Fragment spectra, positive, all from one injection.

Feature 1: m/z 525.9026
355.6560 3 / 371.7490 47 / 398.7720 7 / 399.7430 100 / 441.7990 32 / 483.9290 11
Likely inorganic or metal-containing ion. (p = 0.65). Observed at 52.7 min.

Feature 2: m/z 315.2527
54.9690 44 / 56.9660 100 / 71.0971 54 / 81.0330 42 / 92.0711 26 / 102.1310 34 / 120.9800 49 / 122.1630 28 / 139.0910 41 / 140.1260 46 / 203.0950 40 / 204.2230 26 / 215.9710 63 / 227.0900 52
Unassigned. Observed at 52.7 min.

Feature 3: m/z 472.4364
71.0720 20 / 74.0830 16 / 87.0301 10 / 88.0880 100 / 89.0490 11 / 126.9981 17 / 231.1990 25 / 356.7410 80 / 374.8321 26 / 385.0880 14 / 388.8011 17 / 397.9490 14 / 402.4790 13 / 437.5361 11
Ion formula probably C28H58NO4+. Observed at 52.7 min.

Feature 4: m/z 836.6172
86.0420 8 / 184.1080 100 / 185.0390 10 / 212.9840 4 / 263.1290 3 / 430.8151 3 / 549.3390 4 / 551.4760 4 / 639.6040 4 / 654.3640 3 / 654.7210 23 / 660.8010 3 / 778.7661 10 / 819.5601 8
Ion formula probably C48H87NO8P+. (p = 0.57). Observed at 52.7 min.

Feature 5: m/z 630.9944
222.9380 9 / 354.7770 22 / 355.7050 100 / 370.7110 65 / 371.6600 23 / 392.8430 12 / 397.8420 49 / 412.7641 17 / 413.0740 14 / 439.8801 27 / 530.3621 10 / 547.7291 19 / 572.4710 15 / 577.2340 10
Likely inorganic or metal-containing ion. (p = 0.65). Observed at 52.7 min.

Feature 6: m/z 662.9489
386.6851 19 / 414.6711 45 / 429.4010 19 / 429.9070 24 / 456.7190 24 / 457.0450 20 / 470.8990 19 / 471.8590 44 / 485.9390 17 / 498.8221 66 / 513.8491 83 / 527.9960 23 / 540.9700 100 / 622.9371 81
Likely inorganic or metal-containing ion. (p = 0.65). Observed at 52.7 min.

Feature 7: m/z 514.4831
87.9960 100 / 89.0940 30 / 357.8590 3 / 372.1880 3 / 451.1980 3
Ion formula probably C31H64NO4+. A better scan would help confirm this. Much of the strong signal is not assigned to this ion. Observed at 52.7 min.

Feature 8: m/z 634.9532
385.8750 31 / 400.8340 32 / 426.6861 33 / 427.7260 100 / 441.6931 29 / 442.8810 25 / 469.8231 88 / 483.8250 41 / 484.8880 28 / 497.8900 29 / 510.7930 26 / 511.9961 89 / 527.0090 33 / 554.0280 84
Likely inorganic or metal-containing ion. (p = 0.65). Observed at 52.7 min.

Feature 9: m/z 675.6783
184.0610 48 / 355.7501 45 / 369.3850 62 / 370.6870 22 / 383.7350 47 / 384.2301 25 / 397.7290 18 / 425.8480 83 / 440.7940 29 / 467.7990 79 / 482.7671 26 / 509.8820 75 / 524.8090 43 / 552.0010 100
Likely inorganic or metal-containing ion. (p = 0.65). Observed at 52.7 min.

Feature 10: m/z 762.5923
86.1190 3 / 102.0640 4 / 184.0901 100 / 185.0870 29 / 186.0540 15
Ion formula probably C42H83NO8P+. The selected precursor is its M+2 isotope peak. Observed at 52.7 min.

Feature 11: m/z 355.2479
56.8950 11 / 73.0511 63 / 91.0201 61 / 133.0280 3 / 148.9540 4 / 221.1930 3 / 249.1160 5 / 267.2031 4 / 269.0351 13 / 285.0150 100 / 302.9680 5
Likely siloxane background ion. A better scan would help confirm this. (p = 0.93). Observed at 52.7 min.

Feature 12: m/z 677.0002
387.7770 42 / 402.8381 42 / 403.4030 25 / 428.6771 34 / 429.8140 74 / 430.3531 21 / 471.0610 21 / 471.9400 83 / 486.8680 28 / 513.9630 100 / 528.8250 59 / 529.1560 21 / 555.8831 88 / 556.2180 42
Likely inorganic or metal-containing ion. (p = 0.65). Observed at 52.7 min.

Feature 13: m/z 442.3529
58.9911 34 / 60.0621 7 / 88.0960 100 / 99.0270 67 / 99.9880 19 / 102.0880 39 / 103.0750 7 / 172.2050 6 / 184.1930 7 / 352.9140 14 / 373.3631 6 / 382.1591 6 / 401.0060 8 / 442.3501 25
Not annotated. Observed at 52.7 min.

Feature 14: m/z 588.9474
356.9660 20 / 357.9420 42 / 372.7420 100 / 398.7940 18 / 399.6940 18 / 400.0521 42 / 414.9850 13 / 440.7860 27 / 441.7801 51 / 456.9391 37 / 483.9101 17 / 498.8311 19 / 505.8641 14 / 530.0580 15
Likely inorganic or metal-containing ion. (p = 0.65). Observed at 52.7 min.

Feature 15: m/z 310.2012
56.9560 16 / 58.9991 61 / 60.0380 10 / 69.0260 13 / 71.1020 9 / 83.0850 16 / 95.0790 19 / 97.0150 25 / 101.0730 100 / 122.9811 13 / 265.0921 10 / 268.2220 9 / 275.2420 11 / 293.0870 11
Ion formula probably C17H28NO4+. Much of the strong signal is not assigned to this ion. Observed at 52.7 min.

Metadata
Sample origin: Homo sapiens
Instrument: Orbitrap Eclipse
This injection: method: MS/MS in quadrupole linear ion trap; material: plasma (NIST SRM 1950 reference material)
Study: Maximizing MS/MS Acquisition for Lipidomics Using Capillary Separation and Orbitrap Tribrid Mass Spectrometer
Tags: lipidomics, nanoLC, tribrid instrument
Repository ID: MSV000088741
